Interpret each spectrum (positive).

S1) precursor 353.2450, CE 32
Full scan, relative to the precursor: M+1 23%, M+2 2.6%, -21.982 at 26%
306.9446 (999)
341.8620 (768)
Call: Ion formula C22H34NaO2+; adduct and structure open. This ion alone may not settle the call. RT 994 s.

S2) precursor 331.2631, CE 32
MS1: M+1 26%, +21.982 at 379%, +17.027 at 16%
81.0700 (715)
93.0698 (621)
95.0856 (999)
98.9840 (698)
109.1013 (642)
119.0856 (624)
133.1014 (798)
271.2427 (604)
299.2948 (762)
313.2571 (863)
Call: Mass differences fit C2H4O2 to 271.2427. Low-mass fragments fit 133.1014 C10H13+, 119.0856 C9H11+, 109.1013 C8H13+, 95.0856 C7H11+, 93.0698 C7H9+, 81.0700 C6H9+. RT 994 s.

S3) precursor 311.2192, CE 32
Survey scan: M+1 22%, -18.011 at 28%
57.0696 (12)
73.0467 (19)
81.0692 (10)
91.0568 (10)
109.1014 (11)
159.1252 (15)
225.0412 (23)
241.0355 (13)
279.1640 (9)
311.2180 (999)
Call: Likely siloxane background ion. A better scan would help confirm this. Confidence 0.93. RT 995 s.

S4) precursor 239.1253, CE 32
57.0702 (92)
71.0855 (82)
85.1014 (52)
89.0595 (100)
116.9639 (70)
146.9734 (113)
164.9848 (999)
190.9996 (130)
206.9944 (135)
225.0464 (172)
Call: Likely metal adduct ion. A better scan would help confirm this. Confidence 0.90. The spectrum may be mixed. RT 995 s.

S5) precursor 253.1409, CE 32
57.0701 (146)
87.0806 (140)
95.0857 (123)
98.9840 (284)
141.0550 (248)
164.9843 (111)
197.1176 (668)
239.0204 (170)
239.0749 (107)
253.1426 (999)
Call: Tentative composition C12H22NaO4+. This spectrum alone may not be enough to confirm it. Confidence 0.66. The spectrum may be mixed. RT 995 s.
Fragment ions: 57.0701 = C4H9+; 87.0806 = C5H11O+; 95.0857 = C7H11+; 141.0550 = C7H9O3+; 197.1176 = C11H17O3+; 253.1426 = precursor

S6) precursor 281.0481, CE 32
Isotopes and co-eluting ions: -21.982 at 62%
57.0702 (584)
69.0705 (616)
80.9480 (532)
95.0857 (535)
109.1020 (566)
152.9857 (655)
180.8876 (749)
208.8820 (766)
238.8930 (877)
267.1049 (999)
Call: Likely inorganic or metal-containing ion. A better scan would help confirm this. Confidence 0.78. RT 995 s.

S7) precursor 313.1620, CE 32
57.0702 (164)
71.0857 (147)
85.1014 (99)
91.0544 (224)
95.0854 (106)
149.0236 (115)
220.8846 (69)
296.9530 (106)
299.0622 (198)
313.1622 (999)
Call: Low-mass fragments fit 95.0854 C7H11+, 91.0544 C7H7+, 85.1014 C6H13+, 71.0857 C5H11+, 57.0702 C4H9+. The spectrum may be mixed. RT 996 s.

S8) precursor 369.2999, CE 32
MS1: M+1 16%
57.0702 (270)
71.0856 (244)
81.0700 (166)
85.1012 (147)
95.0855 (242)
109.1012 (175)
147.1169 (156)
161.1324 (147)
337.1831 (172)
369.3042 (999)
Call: Ranked ion formulas (unconfirmed): C22H41O4+, score 0.82. If right, neutral C22H40O4, [M+H]+. Assuming C22H41O4+: fragments: 161.1324 C12H17+, 147.1169 C11H15+, 109.1012 C8H13+, 95.0855 C7H11+, 85.1012 C6H13+, 81.0700 C6H9+, 71.0856 C5H11+, 57.0702 C4H9+. RT 996 s.

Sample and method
Organism: Homo sapiens
Instrument: Thermo Q Exactive HF-X Orbitrap
Birth outcome: Live birth
Clinical group: normal semen quality
Material: seminal plasma
Sample: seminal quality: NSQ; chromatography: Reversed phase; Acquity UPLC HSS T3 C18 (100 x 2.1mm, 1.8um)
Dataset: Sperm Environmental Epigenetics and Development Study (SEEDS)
